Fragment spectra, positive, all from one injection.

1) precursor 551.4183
184.0736 (int. 355)
264.2688 (int. 634) (C18H34N+)
320.0040 (int. 28)
372.3588 (int. 22)
390.3737 (int. 375) (C26H48NO+ (C2H12NO5P lost))
408.3842 (int. 473) (C26H50NO2+ (C2H10NO4P lost))
488.3504 (int. 999) (C26H51NO5P+ (C2H9NO lost))
500.4505 (int. 27)
-> Tentative composition C28H60N2O6P+. (p = 0.67). Eluted at 14.4 min.
Ranked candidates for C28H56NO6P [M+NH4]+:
- 0.09 CCCCCCCCCCCCCC=CC(O)C(COP(=O)(O)OCC)NC(=O)CCCCCCC (in silico)
- 0.91 other

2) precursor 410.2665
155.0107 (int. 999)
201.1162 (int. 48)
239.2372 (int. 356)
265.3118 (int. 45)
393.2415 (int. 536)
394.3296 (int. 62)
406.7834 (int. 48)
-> Mass differences fit NH3 to 393.2415. Formula candidates: C19H41NO6P+ (72% of fragment height); C24H37NNaO3+ (72% of fragment height). Under C19H41NO6P+: assigned ions: 393.2415 C19H38O6P+, 239.2372 C16H31O+, 155.0107 C3H8O5P+. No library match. Eluted at 14.4 min.

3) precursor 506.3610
144.1384 (int. 24)
168.1384 (int. 21)
247.2420 (int. 32)
264.2689 (int. 999) (C18H34N+)
390.3732 (int. 273)
408.3839 (int. 212) (C26H50NO2+ (H3PO4 lost))
488.3504 (int. 233) (C26H51NO5P+ (H2O lost))
-> Likely the lipid CerP 26:1;O2 (C26H52NO6P, [M+H]+). (p = 0.80). Eluted at 14.1 min.

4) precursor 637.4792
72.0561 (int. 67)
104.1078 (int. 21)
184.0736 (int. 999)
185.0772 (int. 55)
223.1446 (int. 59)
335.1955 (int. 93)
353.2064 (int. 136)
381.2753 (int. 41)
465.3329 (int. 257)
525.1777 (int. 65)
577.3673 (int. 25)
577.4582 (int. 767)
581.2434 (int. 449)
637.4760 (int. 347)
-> Mass differences fit C2H4O2 to 577.4582. Low-mass fragments fit 72.0561 C2H6N3+. No formula scored well. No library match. Eluted at 14.2 min.

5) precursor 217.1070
89.0606 (int. 47) (C4H9O2+ (C6H8O3 lost))
111.0447 (int. 233) (C6H7O2+ (C4H10O3 lost))
129.0549 (int. 109) (C6H9O3+ (C4H8O2 lost))
155.0704 (int. 407) (C8H11O3+ (C2H6O2 lost))
173.0811 (int. 710) (C8H13O4+ (C2H4O lost))
178.8130 (int. 24)
199.0973 (int. 105) (C10H15O4+ (H2O lost))
217.1073 (int. 999) (C10H17O5+ precursor)
-> [M+H]+ of C10H16O5; best candidate, uncertain: Lactone G (AA-DEG), O=C1CCCCC(=O)OCCOCCO1. A better scan would help confirm this. (p = 0.58). Eluted at 13.9 min.
Ranked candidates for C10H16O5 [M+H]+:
- 0.58 Lactone G (AA-DEG), O=C1CCCCC(=O)OCCOCCO1
- 0.42 other

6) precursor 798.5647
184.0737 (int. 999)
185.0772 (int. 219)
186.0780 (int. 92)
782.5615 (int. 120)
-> Likely formula C44H80NO9P ([M+H]+, ion C44H81NO9P+). Class: Glycerophospholipids. A better scan would help confirm this. (p = 0.90). Eluted at 14.3 min.

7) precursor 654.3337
71.0756 (int. 126)
71.0801 (int. 24)
104.1077 (int. 24)
184.0735 (int. 999)
581.2424 (int. 171) (C29H43O8P2+ (C4H11N lost))
637.3068 (int. 401) (C33H51O8P2+ (NH3 lost))
-> Tentative composition C33H54NO8P2+. (p = 0.62). Eluted at 14.1 min.

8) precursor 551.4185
95.9676 (int. 26)
111.9687 (int. 24)
181.0507 (int. 42)
184.0737 (int. 449)
209.0815 (int. 44)
221.1358 (int. 26)
253.0705 (int. 214)
264.2690 (int. 577) (C18H34N+)
264.2934 (int. 42)
390.3739 (int. 399) (C26H48NO+ (C2H12NO5P lost))
408.3855 (int. 450) (C26H50NO2+ (C2H10NO4P lost))
472.9257 (int. 30)
488.3505 (int. 999) (C26H51NO5P+ (C2H9NO lost))
-> Tentative composition C28H60N2O6P+. (p = 0.67). Eluted at 14.2 min.
Ranked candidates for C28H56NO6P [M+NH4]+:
- 0.09 CCCCCCCCCCCCCC=CC(O)C(COP(=O)(O)OCC)NC(=O)CCCCCCC (in silico)
- 0.91 other

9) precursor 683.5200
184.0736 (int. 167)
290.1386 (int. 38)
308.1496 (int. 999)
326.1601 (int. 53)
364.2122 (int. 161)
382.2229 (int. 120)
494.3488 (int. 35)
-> Formula candidates: C38H71N2O8+ (100% of fragment height). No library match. Eluted at 14.4 min.

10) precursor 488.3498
144.1391 (int. 27)
264.2689 (int. 999) (C18H34N+)
390.3738 (int. 246) (C26H48NO+ (H3PO4 lost))
488.3504 (int. 233) (C26H51NO5P+ precursor)
-> Likely the lipid CerP 26:1;O2 (C26H52NO6P, [M+H-H2O]+). (p = 0.87). Eluted at 14.2 min.

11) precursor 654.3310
184.0735 (int. 999)
185.0772 (int. 43)
581.2435 (int. 112) (C29H43O8P2+ (C4H11N lost))
637.3067 (int. 404) (C33H51O8P2+ (NH3 lost))
-> Tentative composition C33H54NO8P2+. (p = 0.62). Eluted at 13.9 min.

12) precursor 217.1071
71.0246 (int. 37)
71.0288 (int. 21)
89.0603 (int. 73) (C4H9O2+ (C6H8O3 lost))
101.0602 (int. 36) (C5H9O2+ (C5H8O3 lost))
111.0445 (int. 232) (C6H7O2+ (C4H10O3 lost))
129.0549 (int. 95) (C6H9O3+ (C4H8O2 lost))
155.0704 (int. 451) (C8H11O3+ (C2H6O2 lost))
173.0811 (int. 689) (C8H13O4+ (C2H4O lost))
199.0970 (int. 85) (C10H15O4+ (H2O lost))
217.1073 (int. 999) (C10H17O5+ precursor)
-> [M+H]+ of C10H16O5; best candidate, uncertain: Lactone G (AA-DEG), O=C1CCCCC(=O)OCCOCCO1. A better scan would help confirm this. (p = 0.58). Eluted at 14.1 min.
Ranked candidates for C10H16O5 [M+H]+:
- 0.58 Lactone G (AA-DEG), O=C1CCCCC(=O)OCCOCCO1
- 0.42 other

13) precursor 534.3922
104.1078 (int. 97) (C5H14NO+)
127.8640 (int. 20)
184.0737 (int. 999)
185.0771 (int. 25)
264.2687 (int. 273) (C18H34N+)
292.3001 (int. 751) (C20H38N+)
418.4050 (int. 384)
436.4169 (int. 367) (C28H54NO2+ (H3PO4 lost))
516.3040 (int. 37)
516.3803 (int. 375)
-> A weak lead: CerP 28:1;O2, C28H56NO6P, [M+H]+. (p = 0.60). Eluted at 14.1 min.

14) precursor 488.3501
70.9614 (int. 65)
70.9657 (int. 30)
264.2689 (int. 999) (C18H34N+)
390.3731 (int. 247) (C26H48NO+ (H3PO4 lost))
488.3513 (int. 224) (C26H51NO5P+ precursor)
-> Likely the lipid CerP 26:1;O2 (C26H52NO6P, [M+H-H2O]+). (p = 0.87). Eluted at 14.0 min.

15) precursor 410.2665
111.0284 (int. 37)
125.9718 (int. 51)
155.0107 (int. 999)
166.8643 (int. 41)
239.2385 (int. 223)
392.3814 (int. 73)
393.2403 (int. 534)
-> Mass differences fit NH3 to 393.2403. Formula candidates: C19H41NO6P+ (69% of fragment height); C24H37NNaO3+ (56% of fragment height). Under C19H41NO6P+: main product ions: 393.2403 C19H38O6P+, 155.0107 C3H8O5P+. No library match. Eluted at 13.9 min.

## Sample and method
Acquired on: Q Exactive
Study design: LC-MS/MS data from mouse whole brain lipid extracts and lipid standard mixes were acquired to support FDR-controlled metabolite annotation for imaging mass spectrometry. The runs differ mainly in collision energy and sample type (brain extract vs standard mix).
Sample metadata: run type: standard; material: lipid standard mix
Dataset: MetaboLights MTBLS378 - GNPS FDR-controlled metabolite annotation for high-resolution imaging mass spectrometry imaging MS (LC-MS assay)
